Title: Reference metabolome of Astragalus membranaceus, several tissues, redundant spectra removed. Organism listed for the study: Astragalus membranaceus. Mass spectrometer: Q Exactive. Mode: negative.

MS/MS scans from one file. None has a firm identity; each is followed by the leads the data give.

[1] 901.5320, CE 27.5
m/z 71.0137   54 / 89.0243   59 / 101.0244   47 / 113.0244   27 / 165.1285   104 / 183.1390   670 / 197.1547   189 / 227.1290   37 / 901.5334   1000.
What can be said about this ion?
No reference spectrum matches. Formula: undetermined. Low-mass fragments fit 165.1285 C11H17O-, 101.0244 C4H5O3-, 89.0243 C3H5O3-, 71.0137 C3H3O2-.

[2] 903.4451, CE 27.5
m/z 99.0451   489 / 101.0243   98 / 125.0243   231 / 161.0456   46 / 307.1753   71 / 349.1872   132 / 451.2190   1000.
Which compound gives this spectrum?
Possibly a dimer of the ion at 451.2190. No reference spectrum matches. Formula: undetermined. Low-mass fragments fit 125.0243 C6H5O3-, 101.0243 C4H5O3-, 99.0451 C5H7O2-.

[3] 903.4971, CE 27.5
m/z 71.0137   117 = C3H3O2- / 85.0295   55 = C4H5O2- / 87.0449   70 = C4H7O2- / 89.0244   166 = C3H5O3- / 101.0243   146 = C4H5O3- / 113.0243   97 = C5H5O3- / 119.0352   67 = C4H7O4- / 159.1026   115 = C8H15O3- / 621.4000   106 = C35H57O9- / 783.4552   178 = C41H67O14- / 843.4750   1000 = C43H71O16- (C2H4O2 lost) / 903.5005   142 = C45H75O18- (precursor).
Which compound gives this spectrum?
Tentative composition C45H75O18-. Class: Steroids and steroid derivatives. Confidence 0.84.

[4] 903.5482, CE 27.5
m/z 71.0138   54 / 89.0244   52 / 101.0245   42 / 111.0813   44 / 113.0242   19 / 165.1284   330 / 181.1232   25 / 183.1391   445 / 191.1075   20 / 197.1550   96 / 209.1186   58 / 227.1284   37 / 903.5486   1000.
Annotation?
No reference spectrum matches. Formula: undetermined. Low-mass fragments fit 165.1284 C11H17O-, 111.0813 C7H11O-, 101.0245 C4H5O3-, 89.0244 C3H5O3-, 71.0138 C3H3O2-.

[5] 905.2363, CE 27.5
m/z 75.0087   101 = C2H3O3- / 99.0087   56 = C4H3O3- / 99.0453   55 = C5H7O2- / 119.0502   210 = C8H7O- / 143.0353   91 = C6H7O4- / 161.0454   109 = C6H9O5- / 163.0401   647 = C9H7O3- / 179.0562   1000 = C6H11O6- / 284.0328   110 = C15H8O6-• / 325.0931   988 = C15H17O8- / 579.1361   116 = C26H27O15-.
Which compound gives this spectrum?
Tentative composition C41H45O23-. Confidence 0.64.

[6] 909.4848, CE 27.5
m/z 71.0136   355 = C3H3O2- / 83.0137   124 = C4H3O2- / 85.0291   75 = C4H5O2- / 89.0246   155 = C3H5O3- / 101.0241   159 = C4H5O3- / 120.1529   68 / 140.0889   73 / 142.1291   70 / 867.4808   141 / 909.4915   1000 = C47H73O17- (precursor).
Identity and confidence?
Tentative composition C47H73O17-. Confidence 0.89.

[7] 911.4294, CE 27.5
m/z 71.0138   119 = C3H3O2- / 73.0294   48 = C3H5O2- / 75.0087   121 = C2H3O3- / 85.0294   110 = C4H5O2- / 87.0085   33 / 89.0243   41 = C3H5O3- / 99.0087   56 = C4H3O3- / 101.0244   57 = C4H5O3- / 113.0244   195 = C5H5O3- / 131.0350   55 = C5H7O4- / 173.0456   65 = C7H9O5- / 191.0563   31 / 867.4393   1000 = C44H67O17- (CO2 lost) / 911.4296   90 = C45H67O19- (precursor).
Which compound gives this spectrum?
Tentative composition C45H67O19-. Confidence 0.64.

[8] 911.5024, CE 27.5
m/z 71.0138   107 = C3H3O2- / 89.0244   76 = C3H5O3- / 101.0245   81 = C4H5O3- / 113.0242   37 = C5H5O3- / 791.4615   64 = C43H67O13- / 809.4734   123 = C43H69O14- / 851.4803   635 = C45H71O15- (C2H4O2 lost) / 911.5024   1000 = C47H75O17- (precursor).
Identity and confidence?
Tentative composition C47H75O17-. Confidence 0.83.

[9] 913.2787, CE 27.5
m/z 117.0346   67 = C8H5O- / 134.0374   945 = C8H6O2-• / 136.0163   50 / 149.0608   135 = C9H9O2- / 151.0399   107 = C8H7O3- / 160.0166   70 / 175.0401   112 = C10H7O3- / 178.0276   80 / 193.0507   1000 = C10H9O4- / 357.1352   54 = C20H21O6- / 675.2322   51 = C33H39O15- / 853.4589   60 / 869.2890   710 = C43H49O19- (CO2 lost) / 869.4695   64.
Annotation?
Tentative composition C44H49O21-. Confidence 0.67.

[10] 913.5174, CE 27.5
m/z 71.0137   68 = C3H3O2- / 85.0292   25 / 89.0243   41 = C3H5O3- / 101.0242   49 = C4H5O3- / 793.4763   113 = C43H69O13- / 811.4849   157 = C43H71O14- / 853.4962   762 = C45H73O15- (C2H4O2 lost) / 913.5173   1000 = C47H77O17- (precursor).
Identity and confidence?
Tentative composition C47H77O17-. Confidence 0.71.

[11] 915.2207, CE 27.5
m/z 165.0191   190 = C8H5O4- / 190.0275   65 / 205.0508   148 = C11H9O4- / 240.0424   39 / 271.0614   228 = C15H11O5- / 283.0252   179 / 284.0330   151 = C15H8O6-• / 298.0484   445 = C16H10O6-• / 299.0563   1000 = C16H11O6- / 367.1034   34 / 503.1203   273 = C24H23O12- / 667.1682   805 = C33H31O15- / 871.2350   51.
What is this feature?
Tentative composition C42H43O23-. Confidence 0.81.

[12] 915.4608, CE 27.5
m/z 71.0138   99 = C3H3O2- / 75.0087   162 = C2H3O3- / 85.0294   149 = C4H5O2- / 87.0088   32 / 99.0086   58 = C4H3O3- / 101.0242   35 / 113.0244   213 = C5H5O3- / 271.0612   33 / 298.0487   46 / 299.0565   101 = C16H11O6- / 491.3752   33 / 667.1680   65 / 871.4702   1000 = C44H71O17- (CO2 lost) / 915.4615   69 = C45H71O19- (precursor).
Annotation?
Likely formula C45H72O19 ([M-H]-, ion C45H71O19-). Confidence 0.88.

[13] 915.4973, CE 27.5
m/z 71.0138   162 = C3H3O2- / 73.0294   65 = C3H5O2- / 83.0140   32 / 85.0296   90 = C4H5O2- / 89.0242   64 = C3H5O3- / 101.0244   179 = C4H5O3- / 113.0244   127 = C5H5O3- / 161.0457   42 = C6H9O5- / 855.4756   1000 = C44H71O16- (C2H4O2 lost).
Identity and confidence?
Likely formula C44H72O16 ([M+CH3COO]-, ion C46H75O18-). Confidence 0.75.

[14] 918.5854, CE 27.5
m/z 78.9591   58 = O3P- / 110.9851   51 = CH4O4P- / 167.0115   96 = C4H8O5P- / 255.2330   1000 = C16H31O2- / 423.2524   555 = C20H40O7P-.
Best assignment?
Tentative composition C51H85NO11P-. Confidence 0.73.

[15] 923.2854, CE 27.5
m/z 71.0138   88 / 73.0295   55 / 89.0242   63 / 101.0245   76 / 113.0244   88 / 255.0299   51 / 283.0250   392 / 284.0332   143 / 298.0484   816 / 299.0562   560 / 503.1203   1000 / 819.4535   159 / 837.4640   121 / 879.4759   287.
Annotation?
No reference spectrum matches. Formula: undetermined. Low-mass fragments fit 113.0244 C5H5O3-, 101.0245 C4H5O3-, 89.0242 C3H5O3-, 73.0295 C3H5O2-, 71.0138 C3H3O2-.

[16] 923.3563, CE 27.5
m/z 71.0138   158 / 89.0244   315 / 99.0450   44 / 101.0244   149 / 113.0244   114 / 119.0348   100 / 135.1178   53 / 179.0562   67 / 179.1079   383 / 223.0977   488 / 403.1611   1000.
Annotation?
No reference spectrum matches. Formula: undetermined. Low-mass fragments fit 135.1178 C10H15-, 113.0244 C5H5O3-, 101.0244 C4H5O3-, 89.0244 C3H5O3-, 71.0138 C3H3O2-.

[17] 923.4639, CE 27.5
m/z 71.0137   106 = C3H3O2- / 73.0294   24 = C3H5O2- / 75.0087   77 = C2H3O3- / 85.0295   144 = C4H5O2- / 87.0087   22 = C3H3O3- / 89.0244   53 = C3H5O3- / 99.0088   99 = C4H3O3- / 101.0241   23 = C4H5O3- / 113.0243   204 = C5H5O3- / 115.0399   45 = C5H7O3- / 131.0347   62 = C5H7O4- / 143.0350   60 = C6H7O4- / 205.0715   35 = C8H13O6- / 923.4655   1000 = C47H71O18- (precursor).
Annotation?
Tentatively CC1OC(OC2C(OC3C(OC4CCC5(C)C(CCC6(C)C5CC=C5C7CC8(C)CC(OC8=O)C7(C)CCC56C)C4(C)CO)OC(C(=O)O)C(O)C3O)OCC(O)C2O)C(O)C(O)C1O or a related isomer (C47H72O18, [M-H]-). Confidence 0.51.
Chance of each structure for C47H72O18 [M-H]-: 33% CC1OC(OC2C(OC3C(OC4CCC5(C)C(CCC6(C)C5CC=C5C7CC8(C)CC(OC8=O)C7(C)CCC56C)C4(C)CO)OC(C(=O)O)C(O)C3O)OCC(O)C2O)C(O)C(O)C1O; 7% Picfeltarraenin IV, CC(C)C1=CC(=O)C(C)(C2C(O)CC3(C)C4CC=C5C(CCC(OC6OCC(O)C(OC7OC(CO)C(O)C(O)C7OC7OC(C)C(O)C(O)C7O)C6O)C5(C)C)C4(C)C(=O)CC23C)O1; 60% something else

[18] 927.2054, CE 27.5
m/z 283.0250   416 / 298.0485   1000 = C16H10O6-• / 299.0562   116 = C16H11O6- / 635.1626   670 = C29H31O16- / 677.1727   164 = C31H33O17-.
Identity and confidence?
Likely formula C39H44O26 ([M-H]-, ion C39H43O26-). Class: Flavonoids. Confidence 0.82.

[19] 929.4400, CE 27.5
m/z 71.0138   93 = C3H3O2- / 73.0294   53 = C3H5O2- / 75.0087   124 = C2H3O3- / 85.0294   90 = C4H5O2- / 87.0086   40 = C3H3O3- / 89.0244   36 / 99.0088   51 = C4H3O3- / 101.0243   58 = C4H5O3- / 113.0244   170 = C5H5O3- / 131.0350   58 = C5H7O4- / 173.0456   62 = C7H9O5- / 191.0564   32 / 885.4499   1000 = C44H69O18- (CO2 lost) / 929.4402   149 = C45H69O20- (precursor).
Best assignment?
Tentative composition C45H69O20-. Confidence 0.86.

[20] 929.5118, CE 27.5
m/z 71.0137   39 = C3H3O2- / 89.0243   61 = C3H5O3- / 101.0244   42 = C4H5O3- / 113.0243   34 = C5H5O3- / 809.4754   53 / 827.4852   70 / 869.4899   448 = C45H73O16- (C2H4O2 lost) / 929.5122   1000 = C47H77O18- (precursor).
Best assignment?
Tentative composition C47H77O18-. Confidence 0.64.

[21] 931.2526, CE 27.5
m/z 116.9285   64 / 134.0375   36 / 175.0399   51 = C10H7O3- / 193.0505   34 / 283.0249   289 / 298.0485   1000 = C16H10O6-• / 299.0559   143 = C16H11O6- / 575.1428   53 = C27H27O14- / 593.1524   190 = C27H29O15- / 769.1992   559 = C37H37O18-.
Identity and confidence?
Tentatively COc1cc(O)c2c(=O)c(OC3OC(CO)C(O)C(O)C3OC3OCC(O)(COC(=O)C=Cc4ccc(O)c(OC)c4)C3O)c(-c3ccc(OC4OC(CO)C(O)C(O)C4O)cc3)oc2c1 or a related isomer (C43H48O23, [M-H]-). Class: Flavonoids. Confidence 0.60.
Chance of each structure for C43H48O23 [M-H]-: 60% COc1cc(O)c2c(=O)c(OC3OC(CO)C(O)C(O)C3OC3OCC(O)(COC(=O)C=Cc4ccc(O)c(OC)c4)C3O)c(-c3ccc(OC4OC(CO)C(O)C(O)C4O)cc3)oc2c1; 4% COc1cc(O)c2c(=O)c(OC3OC(COC(=O)C=Cc4ccc(O)c(OC)c4)C(O)C(O)C3OC3OCC(O)(CO)C3O)c(-c3ccc(OC4OC(CO)C(O)C(O)C4O)cc3)oc2c1 (in silico); 36% something else

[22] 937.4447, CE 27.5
m/z 71.0138   443 = C3H3O2- / 73.0294   409 = C3H5O2- / 85.0296   149 = C4H5O2- / 89.0242   319 = C3H5O3- / 101.0244   395 = C4H5O3- / 113.0245   479 = C5H5O3- / 119.0349   138 = C4H7O4- / 161.0452   175 = C6H9O5- / 299.0542   61 / 729.4196   244 / 747.4309   296 / 789.4445   875 = C43H65O13- / 807.4550   763 = C43H67O14- / 849.4640   1000 = C45H69O15- (C2O4 lost).
What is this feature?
Tentative composition C47H69O19-. Confidence 0.61.

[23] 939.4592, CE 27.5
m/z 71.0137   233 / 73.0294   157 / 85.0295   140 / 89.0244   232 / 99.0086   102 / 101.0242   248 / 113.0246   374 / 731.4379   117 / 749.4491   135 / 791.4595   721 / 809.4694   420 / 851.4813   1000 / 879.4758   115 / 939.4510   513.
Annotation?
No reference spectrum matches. Formula: undetermined. Low-mass fragments fit 113.0246 C5H5O3-, 101.0242 C4H5O3-, 99.0086 C4H3O3-, 89.0244 C3H5O3-, 85.0295 C4H5O2-, 73.0294 C3H5O2-, 71.0137 C3H3O2-.

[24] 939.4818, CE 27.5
m/z 71.0137   160 = C3H3O2- / 73.0294   28 = C3H5O2- / 85.0295   49 = C4H5O2- / 89.0243   196 = C3H5O3- / 99.0451   92 = C5H7O2- / 101.0244   196 = C4H5O3- / 113.0244   164 = C5H5O3- / 119.0348   92 = C4H7O4- / 125.0245   62 = C6H5O3- / 651.3985   62 = C32H59O13- / 693.4031   43 / 795.4399   187 = C38H67O17- / 837.4550   39 / 939.4821   1000 = C44H75O21- (precursor).
What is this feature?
Tentative composition C44H75O21-. Confidence 0.60.

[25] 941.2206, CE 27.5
m/z 255.0302   32 / 283.0249   458 / 298.0485   1000 = C16H10O6-• / 299.0561   79 = C16H11O6- / 649.1783   888 = C30H33O16- / 691.1908   59 = C32H35O17-.
What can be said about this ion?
Likely formula C38H42O24 ([M+CH3COO]-, ion C40H45O26-). Class: Flavonoids. Confidence 0.74.

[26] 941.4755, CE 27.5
m/z 71.0138   64 = C3H3O2- / 75.0087   89 = C2H3O3- / 85.0294   80 = C4H5O2- / 89.0243   49 = C3H5O3- / 99.0087   103 = C4H3O3- / 113.0244   143 = C5H5O3- / 157.0143   27 = C6H5O5- / 423.3285   25 = C29H43O2- / 469.3341   25 = C30H45O4- / 471.3475   174 = C30H47O4- / 585.3802   85 = C35H53O7- / 629.3695   131 = C36H53O9- / 779.4230   124 = C41H63O14- / 941.4759   1000 = C47H73O19- (precursor).
Identity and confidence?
Tentatively CC1(C)CCC2(C(=O)OC3OC(CO)C(O)C(O)C3O)CCC3(C)C(=CCC4C5(C)CCC(OC6OC(C(=O)O)C(O)C(O)C6OC6OCC(O)C(O)C6O)C(C)(CO)C5CCC43C)C2C1 or a related isomer (C47H74O19, [M-H]-). Class: Prenol lipids. Confidence 0.53.
Chance of each structure for C47H74O19 [M-H]-: 26% CC1(C)CCC2(C(=O)OC3OC(CO)C(O)C(O)C3O)CCC3(C)C(=CCC4C5(C)CCC(OC6OC(C(=O)O)C(O)C(O)C6OC6OCC(O)C(O)C6O)C(C)(CO)C5CCC43C)C2C1; 21% CC1(C)CCC2(C(=O)OC3OC(CO)C(O)C(O)C3O)CCC3(C)C(=CCC4C5(C)CC(O)C(OC6OC(C(=O)O)C(O)C(OC7OCC(O)C(O)C7O)C6O)C(C)(C)C5CCC43C)C2C1; 18% CC1(C)CCC2(C(=O)OC3OC(CO)C(O)C(O)C3O)CCC3(C)C(=CCC4C5(C)CCC(OC6OC(C(=O)O)C(O)C(OC7OCC(O)C(O)C7O)C6O)C(C)(CO)C5CCC43C)C2C1; 6% Cynarasaponin J, CC1(C)CC2C3=CCC4C5(C)CCC(OC6OC(C(=O)O)C(O)C(O)C6OC6OCC(O)C(O)C6O)C(C)(C)C5CCC4(C)C3(C)CCC2(C(=O)OC2OC(CO)C(O)C(O)C2O)CC1O; 5% CC1(C)CCC2(C(=O)O)CCC3(C)C(=CCC4C5(C)CCC(OC6OC(C(=O)O)C(O)C(O)C6OC6OC(CO)C(O)C(O)C6OC6OCC(O)C(O)C6O)C(C)(CO)C5CCC43C)C2C1; 24% something else

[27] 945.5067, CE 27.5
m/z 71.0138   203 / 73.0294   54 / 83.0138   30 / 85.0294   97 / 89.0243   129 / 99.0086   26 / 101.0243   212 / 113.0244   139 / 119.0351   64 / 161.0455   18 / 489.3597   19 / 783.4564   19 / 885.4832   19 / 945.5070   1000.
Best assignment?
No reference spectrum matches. Formula: undetermined. Low-mass fragments fit 119.0351 C4H7O4-, 113.0244 C5H5O3-, 101.0243 C4H5O3-, 99.0086 C4H3O3-, 89.0243 C3H5O3-, 85.0294 C4H5O2-, 83.0138 C4H3O2-, 73.0294 C3H5O2-, 71.0138 C3H3O2-.

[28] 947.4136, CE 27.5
m/z 71.0137   96 = C3H3O2- / 89.0245   101 = C3H5O3- / 101.0242   128 = C4H5O3- / 113.0245   116 = C5H5O3- / 163.1131   79 = C11H15O- / 189.1295   101 = C13H17O- / 207.1390   175 = C13H19O2- / 225.1493   60 = C13H21O3- / 387.2037   76 = C19H31O8- / 429.2134   1000 = C21H33O9- / 473.2029   32.
Best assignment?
Tentative composition C44H67O22-. Confidence 0.81.

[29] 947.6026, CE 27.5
m/z 165.0191   7 = C8H5O4- / 271.0607   9 = C15H11O5- / 277.2183   5 = C18H29O2- / 298.0477   21 = C16H10O6-• / 299.0561   51 = C16H11O6- / 389.3015   5 / 503.1201   23 / 699.3342   28 / 936.0652   5 / 947.6020   1000 = C53H88O12P- (precursor).
Identity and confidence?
Tentative composition C53H88O12P-. Confidence 0.68.
